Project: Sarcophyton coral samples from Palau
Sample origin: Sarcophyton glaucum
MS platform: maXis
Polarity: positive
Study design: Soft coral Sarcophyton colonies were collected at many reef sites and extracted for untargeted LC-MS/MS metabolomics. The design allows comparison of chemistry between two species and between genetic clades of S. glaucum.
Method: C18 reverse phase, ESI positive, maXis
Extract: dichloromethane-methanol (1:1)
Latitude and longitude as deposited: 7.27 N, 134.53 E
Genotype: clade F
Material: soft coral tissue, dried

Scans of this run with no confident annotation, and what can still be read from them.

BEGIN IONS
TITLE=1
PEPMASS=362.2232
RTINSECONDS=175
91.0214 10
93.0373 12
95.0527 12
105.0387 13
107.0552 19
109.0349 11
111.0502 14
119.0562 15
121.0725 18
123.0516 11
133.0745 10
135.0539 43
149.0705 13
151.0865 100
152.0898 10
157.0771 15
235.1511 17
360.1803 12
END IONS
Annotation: Fragments with one fitting formula: 151.0865 C8H11N2O+.

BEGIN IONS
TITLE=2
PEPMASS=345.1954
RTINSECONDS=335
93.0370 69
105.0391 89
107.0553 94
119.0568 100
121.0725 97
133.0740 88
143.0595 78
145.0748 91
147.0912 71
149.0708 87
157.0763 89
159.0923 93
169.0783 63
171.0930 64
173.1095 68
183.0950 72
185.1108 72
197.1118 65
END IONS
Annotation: Fragments with one fitting formula: 157.0763 C10H9N2+.

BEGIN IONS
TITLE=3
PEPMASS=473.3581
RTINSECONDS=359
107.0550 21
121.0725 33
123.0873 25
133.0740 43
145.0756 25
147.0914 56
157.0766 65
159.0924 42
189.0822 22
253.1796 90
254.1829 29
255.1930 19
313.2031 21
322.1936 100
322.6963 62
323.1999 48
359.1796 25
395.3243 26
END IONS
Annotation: Fragments with one fitting formula: 157.0766 C10H9N2+, 145.0756 C9H9N2+.

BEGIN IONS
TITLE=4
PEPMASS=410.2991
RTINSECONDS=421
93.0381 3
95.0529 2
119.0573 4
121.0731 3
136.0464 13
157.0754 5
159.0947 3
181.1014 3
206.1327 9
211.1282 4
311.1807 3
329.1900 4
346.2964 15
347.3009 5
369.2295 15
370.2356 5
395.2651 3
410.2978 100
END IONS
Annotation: Unknown.

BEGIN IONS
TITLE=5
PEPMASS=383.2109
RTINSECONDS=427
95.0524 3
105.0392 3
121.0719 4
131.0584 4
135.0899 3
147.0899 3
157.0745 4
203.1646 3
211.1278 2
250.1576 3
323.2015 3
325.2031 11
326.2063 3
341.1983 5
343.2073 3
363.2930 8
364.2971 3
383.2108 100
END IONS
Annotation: Not annotated.

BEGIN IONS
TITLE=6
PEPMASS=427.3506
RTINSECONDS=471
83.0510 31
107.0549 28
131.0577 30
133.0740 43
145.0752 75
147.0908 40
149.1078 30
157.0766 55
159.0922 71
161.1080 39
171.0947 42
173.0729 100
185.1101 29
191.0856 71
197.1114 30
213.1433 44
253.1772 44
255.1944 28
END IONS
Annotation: Fragments with one fitting formula: 157.0766 C10H9N2+, 149.1078 C9H13N2+.

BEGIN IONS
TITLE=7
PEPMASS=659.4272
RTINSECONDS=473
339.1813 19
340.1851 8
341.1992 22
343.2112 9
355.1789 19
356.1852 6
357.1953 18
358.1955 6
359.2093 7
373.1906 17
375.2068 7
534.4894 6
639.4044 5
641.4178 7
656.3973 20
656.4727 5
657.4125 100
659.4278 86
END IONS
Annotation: Best ion formula, uncertain: C40H60NaO6+. This scan alone may not settle the call.

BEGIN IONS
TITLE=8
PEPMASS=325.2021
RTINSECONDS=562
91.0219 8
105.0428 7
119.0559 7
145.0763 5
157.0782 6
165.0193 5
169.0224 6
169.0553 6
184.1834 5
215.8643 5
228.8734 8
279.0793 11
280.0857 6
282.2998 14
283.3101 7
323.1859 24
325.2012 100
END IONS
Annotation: Neutral losses: C2H8NO4P to 184.1834. Fragments with one fitting formula: 145.0763 C9H9N2+.

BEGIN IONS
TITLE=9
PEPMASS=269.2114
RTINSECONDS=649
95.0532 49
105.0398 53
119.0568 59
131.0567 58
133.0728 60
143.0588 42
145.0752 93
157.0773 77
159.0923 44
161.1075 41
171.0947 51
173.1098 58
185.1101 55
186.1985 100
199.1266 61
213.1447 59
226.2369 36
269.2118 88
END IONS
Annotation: Not annotated.

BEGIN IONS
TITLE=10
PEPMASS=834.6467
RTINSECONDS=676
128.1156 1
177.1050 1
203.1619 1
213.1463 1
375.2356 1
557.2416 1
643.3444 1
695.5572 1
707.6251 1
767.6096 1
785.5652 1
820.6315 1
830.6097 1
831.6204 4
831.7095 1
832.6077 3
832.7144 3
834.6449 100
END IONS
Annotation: Best ion formula, uncertain: C47H89NNaO9+. This ion alone may not settle the call.

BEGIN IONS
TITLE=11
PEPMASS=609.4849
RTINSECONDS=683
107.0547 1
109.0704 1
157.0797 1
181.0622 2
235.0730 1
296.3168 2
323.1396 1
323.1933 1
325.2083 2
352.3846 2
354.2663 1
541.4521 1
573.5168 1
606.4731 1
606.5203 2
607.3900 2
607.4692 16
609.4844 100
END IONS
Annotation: Tentative formulas, best first: C33H70O7P+, score 0.18.

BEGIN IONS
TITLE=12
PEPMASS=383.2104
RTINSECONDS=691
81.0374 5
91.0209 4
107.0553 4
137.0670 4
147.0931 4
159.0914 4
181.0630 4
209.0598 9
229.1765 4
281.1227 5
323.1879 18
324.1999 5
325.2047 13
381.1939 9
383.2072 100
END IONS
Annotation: Neutral losses: C2H4O2 to 323.1879.
